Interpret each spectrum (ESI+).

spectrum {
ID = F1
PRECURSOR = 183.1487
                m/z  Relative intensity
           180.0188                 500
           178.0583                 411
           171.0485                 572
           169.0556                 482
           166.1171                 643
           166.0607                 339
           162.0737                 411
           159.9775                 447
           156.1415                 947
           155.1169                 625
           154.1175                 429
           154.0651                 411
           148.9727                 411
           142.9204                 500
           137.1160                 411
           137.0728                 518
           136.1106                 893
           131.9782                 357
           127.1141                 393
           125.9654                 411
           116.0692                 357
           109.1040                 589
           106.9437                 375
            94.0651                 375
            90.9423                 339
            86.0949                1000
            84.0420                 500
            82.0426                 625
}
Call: Mass differences fit C2H4 to 155.1169. By mass alone: 94.0651 C6H8N+. No formula scored well. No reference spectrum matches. It comes off at 3.4 min.

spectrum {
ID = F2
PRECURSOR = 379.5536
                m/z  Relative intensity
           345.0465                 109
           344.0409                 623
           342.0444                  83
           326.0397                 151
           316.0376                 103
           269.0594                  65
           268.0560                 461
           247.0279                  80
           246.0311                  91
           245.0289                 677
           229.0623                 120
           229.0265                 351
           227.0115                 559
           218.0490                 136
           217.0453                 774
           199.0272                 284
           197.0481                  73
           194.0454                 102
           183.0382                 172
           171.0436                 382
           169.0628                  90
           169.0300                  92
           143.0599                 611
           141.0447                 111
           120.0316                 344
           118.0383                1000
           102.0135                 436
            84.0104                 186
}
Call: By mass alone: 143.0599 C9H7N2+, 141.0447 C9H5N2+. No formula scored well. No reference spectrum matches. It comes off at 2.6 min.

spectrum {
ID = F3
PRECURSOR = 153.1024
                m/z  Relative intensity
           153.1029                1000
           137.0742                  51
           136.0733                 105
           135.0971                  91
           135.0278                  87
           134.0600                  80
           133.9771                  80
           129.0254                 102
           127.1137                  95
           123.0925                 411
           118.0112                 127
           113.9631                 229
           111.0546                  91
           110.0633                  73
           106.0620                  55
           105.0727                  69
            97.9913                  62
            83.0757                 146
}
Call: Ion C8H13N2O+, likely [M+H]+ of C8H12N2O; structure open. It comes off at 3.5 min.

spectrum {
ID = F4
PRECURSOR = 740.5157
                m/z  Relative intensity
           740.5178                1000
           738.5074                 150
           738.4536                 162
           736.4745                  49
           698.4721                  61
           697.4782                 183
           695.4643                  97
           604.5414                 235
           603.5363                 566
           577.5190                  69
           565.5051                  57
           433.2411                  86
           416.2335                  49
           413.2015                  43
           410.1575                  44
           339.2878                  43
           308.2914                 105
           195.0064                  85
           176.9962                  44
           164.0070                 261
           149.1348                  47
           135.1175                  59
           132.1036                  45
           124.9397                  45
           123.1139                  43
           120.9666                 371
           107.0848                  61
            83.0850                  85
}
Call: By mass alone: 135.1175 C10H15+, 83.0850 C6H11+. No formula scored well. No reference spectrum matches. It comes off at 9.1 min.

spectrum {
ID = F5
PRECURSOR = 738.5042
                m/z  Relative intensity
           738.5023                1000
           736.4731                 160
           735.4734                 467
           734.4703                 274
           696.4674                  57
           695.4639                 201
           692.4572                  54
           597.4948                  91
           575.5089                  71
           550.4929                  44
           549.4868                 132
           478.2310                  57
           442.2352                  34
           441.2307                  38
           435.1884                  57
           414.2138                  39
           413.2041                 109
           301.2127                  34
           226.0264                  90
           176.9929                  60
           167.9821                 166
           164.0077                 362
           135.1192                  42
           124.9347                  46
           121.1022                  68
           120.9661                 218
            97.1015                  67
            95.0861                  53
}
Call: The ion is C39H74NNaO8P+. It comes off at 9.6 min.

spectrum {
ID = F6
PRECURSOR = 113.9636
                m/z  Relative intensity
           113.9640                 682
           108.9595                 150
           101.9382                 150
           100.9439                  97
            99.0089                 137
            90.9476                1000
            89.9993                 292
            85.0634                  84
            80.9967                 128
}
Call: Likely inorganic or metal-containing ion. (p = 0.80). It comes off at 11.3 min.

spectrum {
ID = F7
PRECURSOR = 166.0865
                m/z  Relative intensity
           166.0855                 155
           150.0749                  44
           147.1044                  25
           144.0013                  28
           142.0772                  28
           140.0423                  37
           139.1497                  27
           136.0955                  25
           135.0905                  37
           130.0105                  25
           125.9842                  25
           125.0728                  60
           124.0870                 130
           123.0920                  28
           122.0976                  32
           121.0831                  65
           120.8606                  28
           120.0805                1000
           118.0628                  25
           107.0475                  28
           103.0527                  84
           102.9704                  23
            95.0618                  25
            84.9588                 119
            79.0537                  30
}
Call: The ion is C9H12NO2+. A better scan would help confirm this. (p = 0.97). It comes off at 3.3 min.
Peak assignments: 166.0855 C9H12NO2+ (precursor); 120.0805 C8H10N+
Chance of each structure: Cinnamic acid, O=C(O)C=Cc1ccccc1 as [M+NH4]+, p=0.26; Phenylalanine, NC(Cc1ccccc1)C(=O)O as [M+H]+, p=0.11; other, p=0.63

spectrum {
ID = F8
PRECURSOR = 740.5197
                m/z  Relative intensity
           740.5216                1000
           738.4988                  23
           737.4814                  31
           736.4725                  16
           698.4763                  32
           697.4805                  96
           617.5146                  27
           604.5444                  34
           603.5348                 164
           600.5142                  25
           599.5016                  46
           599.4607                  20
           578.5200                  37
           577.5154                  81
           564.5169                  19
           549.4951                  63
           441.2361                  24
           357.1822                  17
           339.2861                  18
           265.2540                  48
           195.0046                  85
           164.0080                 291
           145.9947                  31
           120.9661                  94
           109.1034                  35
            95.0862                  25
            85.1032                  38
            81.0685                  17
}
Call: A weak lead: PE 34:1, C39H76NO8P, [M+Na]+. A better scan would help confirm this. (p = 0.63). It comes off at 8.1 min.
Peak assignments: 740.5216 C39H76NNaO8P+ (precursor); 698.4763 C36H70NNaO8P+; 697.4805 C37H71NaO8P+; 604.5444 C35H75NO4P+; 603.5348 C37H72NaO4+; 600.5142 C35H71NO4P+; 599.5016 C37H68NaO4+; 577.5154 C35H70NaO4+; 441.2361 C21H39NaO6P+; 339.2861 C19H40NaO3+; 265.2540 C18H33O+; 164.0080 C2H8NNaO4P+; 95.0862 C7H11+

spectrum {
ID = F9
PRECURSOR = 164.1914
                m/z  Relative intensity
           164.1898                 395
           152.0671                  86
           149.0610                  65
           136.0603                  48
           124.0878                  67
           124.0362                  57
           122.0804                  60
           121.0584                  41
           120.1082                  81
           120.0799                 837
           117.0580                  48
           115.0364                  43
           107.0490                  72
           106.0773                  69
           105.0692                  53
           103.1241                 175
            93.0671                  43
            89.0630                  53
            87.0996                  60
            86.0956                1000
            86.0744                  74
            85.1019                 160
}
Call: No formula scored well. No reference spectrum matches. It comes off at 4.1 min.

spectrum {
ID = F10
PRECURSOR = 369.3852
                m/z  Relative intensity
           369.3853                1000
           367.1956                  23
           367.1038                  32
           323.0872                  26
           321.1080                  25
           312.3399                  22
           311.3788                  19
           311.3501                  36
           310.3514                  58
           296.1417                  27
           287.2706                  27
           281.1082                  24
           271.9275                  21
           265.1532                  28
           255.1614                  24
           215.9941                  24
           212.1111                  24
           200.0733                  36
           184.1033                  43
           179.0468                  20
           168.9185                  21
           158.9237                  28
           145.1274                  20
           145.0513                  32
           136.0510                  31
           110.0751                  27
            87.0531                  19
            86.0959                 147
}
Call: By mass alone: 86.0959 C5H12N+. No formula scored well. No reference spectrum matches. It comes off at 5.1 min.

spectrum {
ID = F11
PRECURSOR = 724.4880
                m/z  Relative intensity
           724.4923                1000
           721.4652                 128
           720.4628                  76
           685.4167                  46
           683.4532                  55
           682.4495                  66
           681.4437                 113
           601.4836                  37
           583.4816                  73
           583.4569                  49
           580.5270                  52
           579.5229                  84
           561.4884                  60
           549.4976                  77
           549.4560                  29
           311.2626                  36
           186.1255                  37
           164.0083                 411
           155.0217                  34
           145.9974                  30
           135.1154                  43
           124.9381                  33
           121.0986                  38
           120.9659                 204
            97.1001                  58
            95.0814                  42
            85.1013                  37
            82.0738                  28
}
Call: Best ion formula, uncertain: C38H72NNaO8P+. It comes off at 9.0 min.
Peak assignments: 724.4923 C38H72NNaO8P+ (precursor); 681.4437 C36H67NaO8P+; 186.1255 C11H17NNa+; 164.0083 C2H8NNaO4P+; 145.9974 C2H6NNaO3P+; 85.1013 C6H13+

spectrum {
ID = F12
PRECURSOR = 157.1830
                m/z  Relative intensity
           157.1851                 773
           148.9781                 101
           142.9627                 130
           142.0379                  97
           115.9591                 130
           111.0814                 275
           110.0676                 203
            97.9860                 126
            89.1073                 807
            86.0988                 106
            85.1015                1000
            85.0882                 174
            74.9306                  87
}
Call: By mass alone: 85.1015 C6H13+. No formula scored well. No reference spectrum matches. It comes off at 4.0 min.

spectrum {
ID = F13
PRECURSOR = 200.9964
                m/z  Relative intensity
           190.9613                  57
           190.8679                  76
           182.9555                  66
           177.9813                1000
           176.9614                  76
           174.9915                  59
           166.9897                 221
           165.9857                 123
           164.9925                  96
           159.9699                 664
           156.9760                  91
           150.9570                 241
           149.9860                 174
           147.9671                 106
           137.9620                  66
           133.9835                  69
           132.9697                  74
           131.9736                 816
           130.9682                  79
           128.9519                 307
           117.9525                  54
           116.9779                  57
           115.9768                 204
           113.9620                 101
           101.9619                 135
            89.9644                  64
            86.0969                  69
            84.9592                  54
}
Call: Likely inorganic or metal-containing ion. A better scan would help confirm this. (p = 0.78). It comes off at 12.8 min.

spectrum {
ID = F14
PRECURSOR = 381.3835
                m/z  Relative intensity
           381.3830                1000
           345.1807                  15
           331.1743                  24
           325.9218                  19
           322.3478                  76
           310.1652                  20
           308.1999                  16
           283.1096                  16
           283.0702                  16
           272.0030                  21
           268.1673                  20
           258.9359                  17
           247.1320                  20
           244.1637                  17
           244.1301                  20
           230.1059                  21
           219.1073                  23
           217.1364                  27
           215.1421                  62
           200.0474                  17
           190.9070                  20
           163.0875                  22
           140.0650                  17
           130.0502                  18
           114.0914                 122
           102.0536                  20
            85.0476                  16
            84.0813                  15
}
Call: By mass alone: 130.0502 C5H8NO3+, 84.0813 C5H10N+. No formula scored well. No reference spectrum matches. It comes off at 5.2 min.

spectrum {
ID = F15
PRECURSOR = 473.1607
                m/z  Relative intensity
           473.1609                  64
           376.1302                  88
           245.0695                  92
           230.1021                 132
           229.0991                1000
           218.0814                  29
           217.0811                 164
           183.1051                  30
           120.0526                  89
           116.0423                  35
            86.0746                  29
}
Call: No formula scored well. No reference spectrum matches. It comes off at 2.7 min.

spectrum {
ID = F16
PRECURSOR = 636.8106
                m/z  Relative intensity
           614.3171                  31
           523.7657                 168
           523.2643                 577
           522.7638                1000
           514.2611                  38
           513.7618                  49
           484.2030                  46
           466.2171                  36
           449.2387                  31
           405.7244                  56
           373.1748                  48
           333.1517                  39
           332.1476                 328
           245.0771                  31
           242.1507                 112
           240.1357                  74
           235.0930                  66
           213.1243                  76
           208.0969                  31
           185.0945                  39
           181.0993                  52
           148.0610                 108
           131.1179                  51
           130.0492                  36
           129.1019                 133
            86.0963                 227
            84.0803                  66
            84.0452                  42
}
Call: By mass alone: 86.0963 C5H12N+, 84.0803 C5H10N+. No formula scored well. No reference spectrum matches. It comes off at 2.1 min.

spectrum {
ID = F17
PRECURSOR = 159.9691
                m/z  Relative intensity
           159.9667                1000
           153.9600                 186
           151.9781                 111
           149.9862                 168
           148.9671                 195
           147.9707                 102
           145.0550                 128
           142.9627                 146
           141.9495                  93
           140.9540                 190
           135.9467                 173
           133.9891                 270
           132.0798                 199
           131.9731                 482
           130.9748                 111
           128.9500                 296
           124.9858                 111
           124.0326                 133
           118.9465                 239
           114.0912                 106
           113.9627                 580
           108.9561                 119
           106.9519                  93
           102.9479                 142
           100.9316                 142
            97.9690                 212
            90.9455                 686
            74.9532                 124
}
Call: Mass differences fit CO to 131.9731, CH2O2 to 113.9627. No formula scored well. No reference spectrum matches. It comes off at 10.7 min.

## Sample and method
Source: Escherichia coli
Mass spectrometer: maXis 4G
Preparation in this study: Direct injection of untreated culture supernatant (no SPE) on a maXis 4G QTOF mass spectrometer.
Material: culture supernatant
Setting: American Gut bloom isolates
Method: direct injection, maXis 4G
Extract: untreated, no SPE
Dataset: AMG Bloom Attack untreated supernatant
